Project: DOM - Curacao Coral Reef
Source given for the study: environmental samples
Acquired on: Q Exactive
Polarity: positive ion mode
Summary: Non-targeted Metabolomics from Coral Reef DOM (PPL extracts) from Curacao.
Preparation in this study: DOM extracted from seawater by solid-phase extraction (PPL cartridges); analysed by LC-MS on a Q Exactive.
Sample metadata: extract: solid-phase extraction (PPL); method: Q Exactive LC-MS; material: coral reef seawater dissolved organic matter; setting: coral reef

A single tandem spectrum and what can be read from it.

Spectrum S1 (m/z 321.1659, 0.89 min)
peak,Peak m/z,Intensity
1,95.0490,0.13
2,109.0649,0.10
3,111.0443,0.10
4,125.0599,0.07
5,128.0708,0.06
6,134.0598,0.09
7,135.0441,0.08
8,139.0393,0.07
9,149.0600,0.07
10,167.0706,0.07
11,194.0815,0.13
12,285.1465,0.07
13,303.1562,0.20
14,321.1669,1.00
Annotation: C13H25N2O7+; most likely C13H24N2O7 as [M+H]+. No structure assigned. A better scan would help confirm this. (p = 0.89).
Annotated peaks: 95.0490 C6H7O+; 109.0649 C7H9O+; 111.0443 C6H7O2+; 125.0599 C7H9O2+; 128.0708 C6H10NO2+; 134.0598 C8H8NO+; 135.0441 C8H7O2+; 139.0393 C7H7O3+; 149.0600 C9H9O2+; 167.0706 C9H11O3+; 194.0815 C10H12NO3+; 303.1562 C13H23N2O6+; 321.1669 precursor
